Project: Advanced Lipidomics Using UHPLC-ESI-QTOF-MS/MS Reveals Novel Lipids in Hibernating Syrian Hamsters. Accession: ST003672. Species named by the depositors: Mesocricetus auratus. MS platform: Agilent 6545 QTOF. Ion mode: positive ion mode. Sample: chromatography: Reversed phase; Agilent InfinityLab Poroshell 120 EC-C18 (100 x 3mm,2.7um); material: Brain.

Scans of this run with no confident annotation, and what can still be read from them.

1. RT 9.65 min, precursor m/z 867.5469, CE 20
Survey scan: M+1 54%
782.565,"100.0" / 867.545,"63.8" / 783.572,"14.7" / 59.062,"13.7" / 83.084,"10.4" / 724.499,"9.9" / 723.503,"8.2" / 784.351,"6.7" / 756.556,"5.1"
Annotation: Fragments with one fitting formula: 83.084 C6H11+, 59.062 C2H7N2+.

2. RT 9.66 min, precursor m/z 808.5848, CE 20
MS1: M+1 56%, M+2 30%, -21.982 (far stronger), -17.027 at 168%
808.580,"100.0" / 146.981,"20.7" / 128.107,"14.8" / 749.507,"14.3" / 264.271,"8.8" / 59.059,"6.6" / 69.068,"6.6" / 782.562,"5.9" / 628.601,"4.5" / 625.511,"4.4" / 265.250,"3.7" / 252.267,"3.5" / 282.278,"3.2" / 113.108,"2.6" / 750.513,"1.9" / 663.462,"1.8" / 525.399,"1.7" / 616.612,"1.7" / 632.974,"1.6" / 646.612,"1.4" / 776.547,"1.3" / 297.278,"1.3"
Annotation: Mass differences fit C3H9N to 749.507. Fragments with one fitting formula: 113.108 C6H13N2+, 59.059 C2H7N2+.

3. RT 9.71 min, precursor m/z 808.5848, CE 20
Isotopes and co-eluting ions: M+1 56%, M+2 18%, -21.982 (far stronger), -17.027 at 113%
808.583,"100.0" [C44H84NNaO8P+ precursor] / 628.607,"21.2" / 749.512,"17.8" [C41H75NaO8P+ (loss of C3H9N)] / 264.271,"8.9" [C18H34N+] / 625.519,"6.8" / 128.106,"6.2" [C7H14NO+] / 646.607,"5.5" / 85.102,"5.3" [C6H13+] / 146.980,"4.5" [C2H5NaO4P+] / 424.383,"3.4" / 425.329,"3.2" / 86.096,"3.1" [C5H12N+] / 137.129,"2.7" / 57.070,"2.7" [C4H9+] / 787.451,"2.4" / 630.642,"2.2" / 800.527,"2.1" / 64.978,"1.6" / 146.154,"1.6" [C8H20NO+] / 629.603,"1.5" / 636.697,"1.5" / 444.333,"1.4" / 750.582,"1.3" / 91.039,"1.3" [C3H7O3+] / 514.027,"1.1" / 616.582,"1.0" / 183.176,"0.8" / 89.063,"0.7"
Annotation: Ion formula probably C44H84NNaO8P+. Class: Glycerophospholipids. (p = 0.57)

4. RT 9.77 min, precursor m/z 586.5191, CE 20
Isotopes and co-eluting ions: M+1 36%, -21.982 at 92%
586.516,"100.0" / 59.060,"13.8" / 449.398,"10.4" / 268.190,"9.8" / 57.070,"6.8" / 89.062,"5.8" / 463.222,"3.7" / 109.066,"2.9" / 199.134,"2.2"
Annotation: Fragments with one fitting formula: 59.060 C2H7N2+, 57.070 C4H9+.

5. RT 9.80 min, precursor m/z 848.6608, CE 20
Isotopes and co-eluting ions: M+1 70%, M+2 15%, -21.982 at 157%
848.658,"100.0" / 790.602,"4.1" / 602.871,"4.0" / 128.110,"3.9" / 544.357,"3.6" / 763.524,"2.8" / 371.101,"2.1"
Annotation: The ion is C48H91NNaO9+. This ion alone may not settle the call.

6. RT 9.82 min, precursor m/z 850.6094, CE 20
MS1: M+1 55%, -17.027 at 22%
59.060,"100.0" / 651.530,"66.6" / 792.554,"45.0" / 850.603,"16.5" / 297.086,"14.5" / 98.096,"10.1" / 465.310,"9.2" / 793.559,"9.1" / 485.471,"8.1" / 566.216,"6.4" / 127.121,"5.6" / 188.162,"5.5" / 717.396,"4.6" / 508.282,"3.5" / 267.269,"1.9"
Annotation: Fragments with one fitting formula: 98.096 C6H12N+, 59.060 C2H7N2+.

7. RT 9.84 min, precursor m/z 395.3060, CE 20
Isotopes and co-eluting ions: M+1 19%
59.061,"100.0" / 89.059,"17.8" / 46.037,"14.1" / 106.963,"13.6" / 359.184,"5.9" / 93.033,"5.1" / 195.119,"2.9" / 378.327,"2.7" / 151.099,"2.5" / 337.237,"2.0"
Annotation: Fragments with one fitting formula: 89.059 C4H9O2+, 59.061 C2H7N2+.

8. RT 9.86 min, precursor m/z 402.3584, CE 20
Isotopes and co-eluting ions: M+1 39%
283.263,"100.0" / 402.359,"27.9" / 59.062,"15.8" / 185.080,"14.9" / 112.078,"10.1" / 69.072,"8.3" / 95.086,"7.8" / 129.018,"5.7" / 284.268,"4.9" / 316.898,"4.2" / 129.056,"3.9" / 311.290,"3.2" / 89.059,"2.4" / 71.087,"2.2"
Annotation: Candidate ion formulas, none certain: C23H48NO4+ (73% of fragment height). Assuming C23H48NO4+: main product ions: 283.263 C18H35O2+, 95.086 C7H11+, 69.072 C5H9+.

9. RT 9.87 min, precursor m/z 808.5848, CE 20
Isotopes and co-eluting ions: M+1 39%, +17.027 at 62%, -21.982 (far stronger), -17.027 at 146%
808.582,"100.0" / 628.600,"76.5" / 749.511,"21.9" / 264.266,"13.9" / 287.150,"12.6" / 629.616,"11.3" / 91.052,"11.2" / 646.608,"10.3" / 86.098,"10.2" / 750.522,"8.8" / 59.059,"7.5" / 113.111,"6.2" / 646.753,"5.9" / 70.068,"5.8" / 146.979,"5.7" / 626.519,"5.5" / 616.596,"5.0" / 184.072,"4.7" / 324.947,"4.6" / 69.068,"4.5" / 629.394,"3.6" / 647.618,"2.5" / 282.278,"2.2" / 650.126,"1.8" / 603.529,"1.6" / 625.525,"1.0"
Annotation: Mass differences fit C3H9N to 749.511. Fragments with one fitting formula: 86.098 C5H12N+, 69.068 C5H9+, 59.059 C2H7N2+.

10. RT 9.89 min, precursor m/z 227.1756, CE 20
100.113,"100.0" [C6H14N+ (loss of C6H9NO2)] / 55.055,"26.9" [C4H7+ (loss of C8H16N2O2)] / 62.982,"23.8" / 83.088,"14.6" / 153.140,"14.1" [C9H17N2+ (loss of C3H6O2)] / 69.071,"13.3" [C5H9+ (loss of C7H14N2O2)] / 79.054,"9.0" [C6H7+ (loss of C6H16N2O2)] / 227.174,"8.4" [C12H23N2O2+ precursor] / 43.021,"5.9" / 210.186,"4.7" / 94.075,"4.1" / 58.067,"2.3"
Annotation: C12H23N2O2+; most likely C12H22N2O2 as [M+H]+. No structure assigned. (p = 0.78)

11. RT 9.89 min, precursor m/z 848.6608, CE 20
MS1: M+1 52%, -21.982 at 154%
848.657,"100.0" [C48H91NNaO9+ precursor] / 59.059,"18.2" / 105.070,"17.1" [C8H9+] / 371.101,"9.0" / 660.895,"8.4" / 175.132,"7.4" [C9H19O3+] / 126.088,"7.3" [C5H13NNaO+] / 221.137,"6.3" / 790.615,"4.8" / 763.513,"4.0" / 133.088,"3.8" / 744.708,"1.3"
Annotation: The ion is C48H91NNaO9+. This ion alone may not settle the call. (p = 0.98)

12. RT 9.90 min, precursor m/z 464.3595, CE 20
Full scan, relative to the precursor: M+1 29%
171.138,"100.0" [C10H19O2+] / 133.084,"27.4" / 57.070,"17.4" [C4H9+] / 80.953,"11.5" / 45.035,"7.7" [C2H5O+] / 253.217,"6.7" [C16H29O2+] / 141.089,"2.0" / 128.962,"1.3" / 99.114,"1.2"
Annotation: [M+NH4]+ of C24H46O7; probably Tetraethylene glycol di(2-ethylhexanoate), CCCCC(CC)C(=O)OCCOCCOCCOCCOC(=O)C(CC)CCCC or a near isomer. (p = 0.81).
Chance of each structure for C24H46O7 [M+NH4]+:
- Tetraethylene glycol di(2-ethylhexanoate), CCCCC(CC)C(=O)OCCOCCOCCOCCOC(=O)C(CC)CCCC: 31%
- 2-[2-[2-(2-octanoyloxyethoxy)ethoxy]ethoxy]ethyl octanoate, CCCCCCCC(=O)OCCOCCOCCOCCOC(=O)CCCCCCC: 4%
- CC(C)CCCCC(=O)OCCOCCOCCOCCOC(=O)CCCCC(C)C: 3%
- CCCCCCCC(=O)OCCOCCOCCOCCOC(=O)C(CC)CCCC: 3%
- none of these: 59%

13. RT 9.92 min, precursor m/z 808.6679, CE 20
808.663,"100.0" [C48H90NO8+ precursor] / 264.267,"94.2" [C18H34N+] / 628.601,"51.7" [C42H78NO2+ (loss of C6H12O6)] / 749.502,"49.0" / 146.983,"48.4" / 625.518,"48.2" / 646.620,"29.0" [C46H80N+ (loss of C2H10O8)] / 397.184,"23.1" [C20H29O8+] / 750.591,"22.8" [C44H80NO8+ (loss of C4H10)] / 750.010,"20.4" / 633.018,"19.9" / 184.071,"15.6" / 309.190,"15.4" [C14H29O7+] / 406.374,"14.2" / 148.081,"12.0" / 440.947,"10.8" / 792.391,"8.0" / 560.937,"5.2"
Annotation: Likely the lipid HexCer 42:2;O3 (C48H91NO9, [M+H-H2O]+). This ion alone may not settle the call. (p = 0.81) The spectrum may be mixed.

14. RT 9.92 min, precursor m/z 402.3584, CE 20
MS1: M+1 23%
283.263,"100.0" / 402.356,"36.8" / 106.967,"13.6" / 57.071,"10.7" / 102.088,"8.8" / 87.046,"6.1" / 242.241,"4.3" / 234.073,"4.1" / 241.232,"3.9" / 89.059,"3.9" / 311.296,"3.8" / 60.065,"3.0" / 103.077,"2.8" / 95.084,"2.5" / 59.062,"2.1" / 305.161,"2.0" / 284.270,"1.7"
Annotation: Candidate ion formulas, none certain: C23H48NO4+ (52% of fragment height). Assuming C23H48NO4+: main product ions: 283.263 C18H35O2+, 57.071 C4H9+.

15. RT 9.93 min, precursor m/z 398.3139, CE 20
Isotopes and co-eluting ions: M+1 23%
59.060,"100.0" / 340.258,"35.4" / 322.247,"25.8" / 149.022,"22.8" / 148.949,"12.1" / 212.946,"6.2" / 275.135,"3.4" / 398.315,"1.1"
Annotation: Fragments with one fitting formula: 59.060 C2H7N2+. Candidate ion formulas, none certain: C20H40N5O3+ (77% of fragment height).

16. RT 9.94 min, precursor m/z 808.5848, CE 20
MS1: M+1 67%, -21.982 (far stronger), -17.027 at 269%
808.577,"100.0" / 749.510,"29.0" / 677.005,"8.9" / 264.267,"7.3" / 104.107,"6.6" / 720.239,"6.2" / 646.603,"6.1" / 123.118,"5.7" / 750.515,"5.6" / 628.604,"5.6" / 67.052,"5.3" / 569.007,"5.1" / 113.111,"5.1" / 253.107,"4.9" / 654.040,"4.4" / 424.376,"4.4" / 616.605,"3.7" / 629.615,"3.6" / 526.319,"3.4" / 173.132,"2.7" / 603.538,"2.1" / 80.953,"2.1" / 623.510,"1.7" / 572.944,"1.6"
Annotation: Mass differences fit C3H9N to 749.510. Fragments with one fitting formula: 123.118 C9H15+, 104.107 C5H14NO+.

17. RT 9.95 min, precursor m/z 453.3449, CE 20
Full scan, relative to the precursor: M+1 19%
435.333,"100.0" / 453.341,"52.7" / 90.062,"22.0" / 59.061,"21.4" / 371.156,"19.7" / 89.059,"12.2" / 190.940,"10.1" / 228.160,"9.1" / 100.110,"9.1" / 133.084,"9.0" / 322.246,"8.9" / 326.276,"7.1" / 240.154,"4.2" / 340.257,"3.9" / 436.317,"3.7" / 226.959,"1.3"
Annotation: Mass differences fit H2O to 435.333. Candidate ion formulas, none certain: C24H45N4O4+ (65% of fragment height). The first would be C24H44N4O4 as [M+H]+. Assuming C24H45N4O4+: peaks explained: 435.333 C24H43N4O3+, 326.276 C18H36N3O2+, 322.246 C18H32N3O2+, 228.160 C12H22NO3+, 59.061 C2H7N2+.

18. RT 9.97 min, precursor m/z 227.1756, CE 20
100.112,"100.0" [C6H14N+ (loss of C6H9NO2)] / 56.048,"48.2" [C3H6N+ (loss of C9H17NO2)] / 55.055,"36.8" [C4H7+ (loss of C8H16N2O2)] / 114.089,"20.8" / 137.026,"19.7" / 140.108,"18.7" [C8H14NO+ (loss of C4H9NO)] / 209.906,"16.1" / 79.055,"10.4" [C6H7+ (loss of C6H16N2O2)] / 96.082,"9.2" [C6H10N+ (loss of C6H13NO2)] / 62.982,"8.9"
Annotation: C12H23N2O2+; most likely C12H22N2O2 as [M+H]+. No structure assigned. This scan alone may not settle the call. (p = 0.76)

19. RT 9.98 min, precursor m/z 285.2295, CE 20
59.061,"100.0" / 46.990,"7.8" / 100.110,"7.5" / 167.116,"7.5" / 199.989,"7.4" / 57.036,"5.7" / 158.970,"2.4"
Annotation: Fragments with one fitting formula: 59.061 C2H7N2+. Candidate ion formulas, none certain: C19H29N2+ (40% of fragment height).
